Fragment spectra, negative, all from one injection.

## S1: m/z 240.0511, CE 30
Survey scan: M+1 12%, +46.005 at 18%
* 110.023/100 (C5H4NO2-)
* 128.034/13 (C5H6NO3-)
Result: C10H10NO6-; most likely C10H11NO6 as [M-H]-. No structure assigned. A better scan would help confirm this. (p = 0.77). RT 64 s.

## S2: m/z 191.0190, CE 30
* 85.028/21 (C4H5O2-)
* 87.007/32 (C3H3O3-)
* 111.007/99 (C5H3O3- (loss of CH4O4))
* 120.044/4
* 129.018/10 (C5H5O4- (loss of CH2O3))
* 173.009/4 (C6H5O6- (loss of H2O))
* 176.011/100
* 177.014/8
* 191.019/14 (precursor)
Result: The ion is C6H7O7-. Class: Carboxylic acids and derivatives. (p = 1.00) The spectrum may be mixed. RT 65 s.

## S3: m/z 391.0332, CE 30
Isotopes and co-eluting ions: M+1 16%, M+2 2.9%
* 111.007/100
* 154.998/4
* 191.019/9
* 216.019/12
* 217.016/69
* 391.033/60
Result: Ranked ion formulas (unconfirmed): C17H11O11- 0.33. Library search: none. RT 65 s.

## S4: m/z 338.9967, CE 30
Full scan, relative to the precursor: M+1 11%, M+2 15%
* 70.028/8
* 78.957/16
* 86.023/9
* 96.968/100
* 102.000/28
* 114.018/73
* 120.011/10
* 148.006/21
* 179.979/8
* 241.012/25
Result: Low-mass fragments fit 114.018 C4H4NO3-, 86.023 C3H4NO2-, 70.028 C3H4NO-. Ranked ion formulas (unconfirmed): C8H12N4O5PS2- 0.20. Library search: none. RT 67 s.

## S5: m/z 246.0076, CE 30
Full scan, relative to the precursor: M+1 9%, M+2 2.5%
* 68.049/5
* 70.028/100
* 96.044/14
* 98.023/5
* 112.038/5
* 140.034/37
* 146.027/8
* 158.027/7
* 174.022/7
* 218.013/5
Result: Ranked ion formulas (unconfirmed): C8H8NO6S- 0.87. If right, neutral C8H9NO6S, [M-H]-. If C8H8NO6S-: peaks explained: 218.013 C7H8NO5S-, 174.022 C6H8NO3S-, 158.027 C6H8NO2S-, 146.027 C5H8NO2S-, 140.034 C6H6NO3-, 112.038 C5H6NO2-, 98.023 C4H4NO2-, 96.044 C5H6NO-, 70.028 C3H4NO-, 68.049 C4H6N-. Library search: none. RT 67 s.

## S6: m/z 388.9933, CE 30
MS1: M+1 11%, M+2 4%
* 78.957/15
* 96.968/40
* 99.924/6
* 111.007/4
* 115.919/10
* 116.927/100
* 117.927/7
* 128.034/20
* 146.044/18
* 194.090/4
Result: Likely inorganic or metal-containing ion. (p = 0.80). RT 67 s.

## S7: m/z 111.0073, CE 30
* 66.033/7
* 67.017/29 (C4H3O- (loss of CO2))
* 68.013/2
* 83.013/1 (C4H3O2- (loss of CO))
* 111.007/100 (precursor)
Result: C5H3O3-; most likely C5H4O3 as [M-H]-. No structure assigned. A better scan would help confirm this. (p = 0.91) The spectrum may be mixed. RT 67 s.
Structure candidates for C5H4O3 [M-H]-, most likely first: Itaconic anhydride, C=C1CC(=O)OC1=O, p=9% | 4-hydroxy-5-methylidenefuran-2-one, C=C1OC(=O)C=C1O, p=5% | 5-hydroxyfuran-2-carbaldehyde, O=Cc1ccc(O)o1, p=5% | 2-Furoic acid, O=C(O)c1ccco1, p=5% | 3-Furoic acid, O=C(O)c1ccoc1, p=5% | none of these, p=71%

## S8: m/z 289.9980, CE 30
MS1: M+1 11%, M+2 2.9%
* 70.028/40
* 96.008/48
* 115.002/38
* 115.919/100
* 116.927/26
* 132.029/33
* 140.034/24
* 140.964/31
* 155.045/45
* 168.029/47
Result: Low-mass fragments fit 115.002 C4H3O4-, 70.028 C3H4NO-. No confident formula. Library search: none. RT 67 s.

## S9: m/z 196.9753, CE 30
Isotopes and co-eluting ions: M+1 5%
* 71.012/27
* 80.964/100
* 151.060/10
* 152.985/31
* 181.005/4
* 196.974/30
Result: Likely inorganic or metal-containing ion. (p = 0.80). RT 68 s.

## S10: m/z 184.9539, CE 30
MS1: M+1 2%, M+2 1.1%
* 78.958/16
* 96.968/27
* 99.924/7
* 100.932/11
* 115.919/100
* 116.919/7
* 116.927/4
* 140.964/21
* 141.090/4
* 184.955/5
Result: Likely inorganic or metal-containing ion. (p = 0.80). RT 68 s.

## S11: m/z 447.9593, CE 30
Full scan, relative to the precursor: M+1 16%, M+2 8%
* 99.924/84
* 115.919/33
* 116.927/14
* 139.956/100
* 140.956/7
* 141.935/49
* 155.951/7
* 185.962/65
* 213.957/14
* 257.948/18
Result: Likely inorganic or metal-containing ion. (p = 0.80). RT 69 s.

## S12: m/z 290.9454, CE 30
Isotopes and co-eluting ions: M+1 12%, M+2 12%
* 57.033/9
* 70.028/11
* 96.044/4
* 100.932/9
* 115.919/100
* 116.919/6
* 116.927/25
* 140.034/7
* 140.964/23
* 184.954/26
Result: Likely inorganic or metal-containing ion. (p = 0.80). RT 69 s.

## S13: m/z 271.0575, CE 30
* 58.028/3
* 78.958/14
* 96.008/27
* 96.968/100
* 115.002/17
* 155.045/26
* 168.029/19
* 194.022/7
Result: C10H11N2O7-; most likely C10H12N2O7 as [M-H]-. No structure assigned. Some main peaks are unassigned, so the spectrum may be mixed. RT 69 s.

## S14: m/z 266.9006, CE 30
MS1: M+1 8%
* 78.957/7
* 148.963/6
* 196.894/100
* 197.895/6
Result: Likely inorganic or metal-containing ion. (p = 0.80). RT 70 s.

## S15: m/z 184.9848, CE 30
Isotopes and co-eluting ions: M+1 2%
* 78.957/65 (O3P-)
* 96.968/100 (H2O4P- (loss of C3H4O3))
* 115.919/39
* 116.919/4
* 140.964/9
* 184.985/19 (precursor)
Result: [M-H]- of C3H7O7P; best candidate, uncertain: 3-phosphoglyceric acid, O=C(O)C(O)COP(=O)(O)O. (p = 0.57). RT 70 s.
Structure candidates for C3H7O7P [M-H]-, most likely first: 3-phosphoglyceric acid, O=C(O)C(O)COP(=O)(O)O, p=57% | 2-phosphoglyceric acid, O=C(O)C(CO)OP(=O)(O)O, p=22% | phosphono 2,3-dihydroxypropanoate, O=C(OP(=O)(O)O)C(O)CO, p=3% | none of these, p=18%

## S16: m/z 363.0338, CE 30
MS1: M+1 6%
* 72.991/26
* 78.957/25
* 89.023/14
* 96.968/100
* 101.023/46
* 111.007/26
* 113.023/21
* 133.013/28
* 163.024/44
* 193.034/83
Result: Ranked ion formulas (unconfirmed): C9H16O13P- 0.54; C10H12N4O9P- 0.45. If right, neutral C9H17O13P, [M-H]-. If C9H16O13P-: main product ions: 193.034 C6H9O7-, 163.024 C5H7O6-, 133.013 C4H5O5-, 113.023 C5H5O3-, 111.007 C5H3O3-, 101.023 C4H5O3-, 96.968 H2O4P-, 89.023 C3H5O3-, 78.957 O3P-, 72.991 C2HO3-. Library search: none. RT 70 s.

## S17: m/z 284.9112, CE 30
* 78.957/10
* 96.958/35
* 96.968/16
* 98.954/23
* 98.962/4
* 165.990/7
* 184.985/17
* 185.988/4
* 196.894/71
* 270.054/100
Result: Likely inorganic or metal-containing ion. A better scan would help confirm this. (p = 0.78) The spectrum may be mixed. RT 71 s.

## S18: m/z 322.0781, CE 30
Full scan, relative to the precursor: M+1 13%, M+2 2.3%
* 59.012/5 (C2H3O2-)
* 72.992/45 (C2HO3-)
* 101.023/7 (C4H5O3-)
* 102.055/9 (C4H8NO2-)
* 113.023/16 (C5H5O3-)
* 128.034/30 (C5H6NO3-)
* 131.034/8 (C5H7O4-)
* 146.045/100 (C5H8NO4-)
* 200.056/9 (C8H10NO5-)
* 218.067/5 (C8H12NO6-)
Result: C11H16NO10-; most likely C10H15NO8 as [M+HCOO]-. No structure assigned. This ion alone may not settle the call. (p = 0.82). RT 71 s.

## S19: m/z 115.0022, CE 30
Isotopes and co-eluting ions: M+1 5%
* 71.012/100 (C3H3O2- (loss of CO2))
* 115.002/12 (precursor)
Result: C4H3O4-; most likely C4H4O4 as [M-H]-. No structure assigned. A better scan would help confirm this. (p = 0.90). RT 72 s.
Structure candidates for C4H4O4 [M-H]-, most likely first: Fumaric acid, O=C(O)C=CC(=O)O, p=29% | 3-hydroxy-4-oxobut-2-enoic acid, O=CC(O)=CC(=O)O, p=6% | 2-oxooxetane-3-carboxylic acid, O=C(O)C1COC1=O, p=3% | none of these, p=62%

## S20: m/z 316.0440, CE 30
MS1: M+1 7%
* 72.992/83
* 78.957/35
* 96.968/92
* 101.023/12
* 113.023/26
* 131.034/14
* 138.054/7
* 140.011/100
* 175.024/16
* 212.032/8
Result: Neutral losses: C2H8NO4P to 175.024, C6H8O6 to 140.011. Ranked ion formulas (unconfirmed): C8H15NO10P- 0.74. If right, neutral C8H16NO10P, [M-H]-. If C8H15NO10P-: main product ions: 212.032 C5H11NO6P-, 175.024 C6H7O6-, 140.011 C2H7NO4P-, 138.054 C7H8NO2-, 131.034 C5H7O4-, 113.023 C5H5O3-, 101.023 C4H5O3-, 96.968 H2O4P-, 78.957 O3P-, 72.992 C2HO3-. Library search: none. RT 72 s.

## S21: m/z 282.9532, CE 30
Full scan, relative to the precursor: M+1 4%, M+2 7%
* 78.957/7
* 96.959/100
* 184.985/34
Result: Likely inorganic or metal-containing ion. (p = 0.80). RT 72 s.

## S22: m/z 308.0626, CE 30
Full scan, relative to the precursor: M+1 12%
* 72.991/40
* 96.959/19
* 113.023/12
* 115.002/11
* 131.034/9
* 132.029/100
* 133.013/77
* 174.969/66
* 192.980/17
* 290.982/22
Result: Neutral losses: C6H8O6 to 132.029. Low-mass fragments fit 115.002 C4H3O4-, 72.991 C2HO3-. Ranked ion formulas (unconfirmed): C7H20NO8P2- 0.09. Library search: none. RT 72 s.

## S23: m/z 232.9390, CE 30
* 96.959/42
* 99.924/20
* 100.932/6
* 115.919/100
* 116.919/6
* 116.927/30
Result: Likely inorganic or metal-containing ion. (p = 0.80). RT 73 s.

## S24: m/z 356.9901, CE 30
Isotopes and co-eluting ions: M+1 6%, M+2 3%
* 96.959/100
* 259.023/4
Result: Likely inorganic or metal-containing ion. A better scan would help confirm this. (p = 0.78). RT 73 s.

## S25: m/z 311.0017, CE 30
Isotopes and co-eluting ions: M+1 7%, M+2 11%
* 70.028/10 (C3H4NO-)
* 74.005/100 (C2H4NS-)
* 86.023/50 (C3H4NO2-)
* 102.000/14 (C3H4NOS-)
* 114.018/47 (C4H4NO3-)
* 120.011/64 (C3H6NO2S-)
* 133.013/9
* 148.006/14 (C4H6NO3S-)
* 151.983/46
* 191.997/16 (C5H6NO5S-)
Result: [M-H]- of C8H12N2O7S2; best candidate, uncertain: NC(CSSCC(NC(=O)C(=O)O)C(=O)O)C(=O)O. (p = 0.52). RT 74 s.
Structure candidates for C8H12N2O7S2 [M-H]-, most likely first: NC(CSSCC(NC(=O)C(=O)O)C(=O)O)C(=O)O, p=52% | NC(CSSCC(N)C(=O)OC(=O)O)C(=O)OC=O, p=4% | NC(CSSC(C(=O)C(=O)O)C(N)C(=O)O)C(=O)O (in silico), p=3% | none of these, p=41%

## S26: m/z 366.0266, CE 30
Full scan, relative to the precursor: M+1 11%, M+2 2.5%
* 78.957/14 (O3P-)
* 80.964/8 (HO3S-)
* 96.968/100 (H2O4P-)
* 124.006/73 (C2H6NO3S-)
* 136.006/5 (C3H6NO3S-)
* 138.979/4 (C2H4O5P-)
* 166.017/15 (C4H8NO4S-)
* 208.028/3
* 250.039/10
* 268.050/7 (C8H14NO7S- (loss of H3PO4))
Result: C8H17NO11PS-; most likely C8H18NO11PS as [M-H]-. No structure assigned. (p = 0.87). RT 74 s.
Structure candidates for C8H18NO11PS [M-H]-, most likely first: O=C(CNCCS(=O)(=O)O)C(O)C(O)C(O)COP(=O)(O)O (in silico), p=6% | O=P(O)(O)OCC1OC(O)C(NCCS(=O)(=O)O)C(O)C1O (in silico), p=5% | O=P(O)(O)OCC1OC(O)(CNCCS(=O)(=O)O)C(O)C1O (in silico), p=4% | none of these, p=85%

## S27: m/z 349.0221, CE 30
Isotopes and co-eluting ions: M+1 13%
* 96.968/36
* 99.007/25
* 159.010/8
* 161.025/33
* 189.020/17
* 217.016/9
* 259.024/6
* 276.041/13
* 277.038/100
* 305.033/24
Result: Neutral losses: CO2 to 305.033. No confident formula. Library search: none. RT 74 s.

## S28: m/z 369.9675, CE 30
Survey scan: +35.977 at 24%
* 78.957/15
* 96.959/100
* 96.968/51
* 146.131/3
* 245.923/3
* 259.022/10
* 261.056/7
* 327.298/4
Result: Likely inorganic or metal-containing ion. (p = 0.80). RT 75 s.

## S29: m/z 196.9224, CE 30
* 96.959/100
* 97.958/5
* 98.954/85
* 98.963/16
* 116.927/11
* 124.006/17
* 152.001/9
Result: Likely inorganic or metal-containing ion. (p = 0.80). RT 75 s.

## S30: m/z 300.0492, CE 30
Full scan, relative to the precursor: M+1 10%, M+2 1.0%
* 78.957/100 (O3P-)
* 96.968/18 (H2O4P-)
* 300.049/18 (precursor)
Result: [M-H]- of C8H16NO9P; best candidate, uncertain: N-Acetyl-D-Glucosamine 6-Phosphate, CC(=O)NC1C(O)OC(COP(=O)(O)O)C(O)C1O. (p = 0.61). RT 75 s.
Structure candidates for C8H16NO9P [M-H]-, most likely first: N-Acetyl-D-Glucosamine 6-Phosphate, CC(=O)NC1C(O)OC(COP(=O)(O)O)C(O)C1O, p=61% | CC(=O)NC(C=O)C(O)C(O)C(O)COP(=O)(O)O, p=7% | none of these, p=32%

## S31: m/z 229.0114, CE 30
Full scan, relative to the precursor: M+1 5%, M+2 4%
* 78.957/100 (O3P-)
* 96.968/67 (H2O4P-)
* 138.979/23 (C2H4O5P- (loss of C3H6O3))
* 148.006/5
* 211.001/28 (C5H8O7P- (loss of H2O))
* 229.012/9 (precursor)
Result: [M-H]- of C5H11O8P; best candidate, uncertain: Ribose-5-phosphate, O=CC(O)C(O)C(O)COP(=O)(O)O. (p = 0.57). RT 75 s.
Structure candidates for C5H11O8P [M-H]-, most likely first: Ribose-5-phosphate, O=CC(O)C(O)C(O)COP(=O)(O)O, p=57% | Ribose 5-phosphate, O=P(O)(O)OCC1OC(O)C(O)C1O, p=8% | none of these, p=35%

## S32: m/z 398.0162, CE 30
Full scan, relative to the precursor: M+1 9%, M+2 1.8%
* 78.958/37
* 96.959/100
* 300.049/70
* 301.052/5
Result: Likely inorganic or metal-containing ion. (p = 0.80). RT 75 s.

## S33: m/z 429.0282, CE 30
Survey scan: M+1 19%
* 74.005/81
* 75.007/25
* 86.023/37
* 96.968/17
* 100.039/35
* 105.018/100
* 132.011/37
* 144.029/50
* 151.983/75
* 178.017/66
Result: Low-mass fragments fit 105.018 C3H5O4-, 86.023 C3H4NO2-. No confident formula. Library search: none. RT 75 s.

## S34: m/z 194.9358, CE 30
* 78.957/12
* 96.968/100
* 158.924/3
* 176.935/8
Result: Likely inorganic or metal-containing ion. (p = 0.80) The spectrum may be mixed. RT 76 s.

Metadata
Source: Mus musculus
MS platform: Thermo Q Exactive Orbitrap
Study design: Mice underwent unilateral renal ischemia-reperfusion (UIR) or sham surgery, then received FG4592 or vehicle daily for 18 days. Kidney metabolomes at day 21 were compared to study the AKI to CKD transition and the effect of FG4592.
Method: negative mode
Material: kidney
Treatment: unilateral ischemia-reperfusion (UIR)
Strain: C57BL/6
Time: day 21 after surgery
Dataset: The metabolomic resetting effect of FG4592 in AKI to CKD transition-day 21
